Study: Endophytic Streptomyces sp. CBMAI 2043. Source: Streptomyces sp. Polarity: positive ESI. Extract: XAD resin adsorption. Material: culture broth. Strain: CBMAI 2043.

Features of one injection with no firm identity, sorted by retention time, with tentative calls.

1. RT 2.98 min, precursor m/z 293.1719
strong (>30%): 57.070 [C4H9+] 181.050 [C9H9O4+] 209.118 [C12H17O3+] 237.113 [C13H17O4+] 293.175 [precursor]
medium (5-30%): 81.068 83.048 [C5H7O+] 95.086 [C7H11+] 111.045 [C6H7O2+] 125.059 [C7H9O2+] 126.052 153.055 [C8H9O3+] 163.040 182.054 191.107 [C12H15O2+] 195.102 [C11H15O3+] 205.031 210.121 214.015 219.102 [C13H15O3+] 238.118 247.040
Annotation?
Best ion formula, uncertain: C17H25O4+. A better scan would help confirm this. Confidence 0.81.

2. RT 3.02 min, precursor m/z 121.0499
strong (>30%): 94.040 [C4H4N3+] 121.051 [precursor]
medium (5-30%): 56.964 67.029 [C3H3N2+]
weak (<5%): 52.017 53.037 55.042 55.054 77.014 [C4HN2+] 77.038 78.041 79.018 79.029 [C4H3N2+] 79.053 80.049 81.017 81.032 81.045 94.067 95.042 96.063 96.079
Identity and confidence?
Tentatively Purine, c1ncc2nc[nH]c2n1 (C5H4N4, [M+H]+). Confidence 0.68.
Structure candidates for C5H4N4 [M+H]+, most likely first: Purine, c1ncc2nc[nH]c2n1: 0.68; 2,4,7,8-tetrazabicyclo[4.2.1]nona-1(8),2,4,6(9)-tetraene, C1=NC=Nc2cc1[nH]n2: 0.03; something else: 0.29

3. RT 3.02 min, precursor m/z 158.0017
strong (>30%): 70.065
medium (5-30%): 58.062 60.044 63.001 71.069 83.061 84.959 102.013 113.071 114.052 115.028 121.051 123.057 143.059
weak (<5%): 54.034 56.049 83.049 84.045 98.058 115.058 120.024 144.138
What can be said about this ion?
No confident match or formula.

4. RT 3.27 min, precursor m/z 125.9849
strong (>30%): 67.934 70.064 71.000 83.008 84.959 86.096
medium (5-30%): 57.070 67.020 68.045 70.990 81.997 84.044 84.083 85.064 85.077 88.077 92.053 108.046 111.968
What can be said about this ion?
Losses from the precursor: CO2 to 81.997.

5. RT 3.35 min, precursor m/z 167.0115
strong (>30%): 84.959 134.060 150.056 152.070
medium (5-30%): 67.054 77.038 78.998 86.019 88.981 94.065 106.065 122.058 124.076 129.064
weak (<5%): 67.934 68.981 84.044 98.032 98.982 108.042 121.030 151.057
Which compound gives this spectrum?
Reads as inorganic or metal-containing ion. A better scan would help confirm this. Confidence 0.78.

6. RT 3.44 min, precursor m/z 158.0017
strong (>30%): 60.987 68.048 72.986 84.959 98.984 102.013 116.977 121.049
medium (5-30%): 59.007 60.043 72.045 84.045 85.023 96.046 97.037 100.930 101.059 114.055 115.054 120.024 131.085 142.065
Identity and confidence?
No confident match or formula.

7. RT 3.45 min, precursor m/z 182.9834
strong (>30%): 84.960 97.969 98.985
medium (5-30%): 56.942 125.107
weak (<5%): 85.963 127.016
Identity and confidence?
Reads as inorganic or metal-containing ion. Confidence 0.80.

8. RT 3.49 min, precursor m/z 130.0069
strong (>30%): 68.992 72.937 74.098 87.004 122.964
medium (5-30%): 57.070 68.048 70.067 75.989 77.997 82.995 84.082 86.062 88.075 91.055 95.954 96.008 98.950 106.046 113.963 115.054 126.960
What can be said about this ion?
Reads as iron adduct ion (FeC4H10O+). Confidence 0.97.
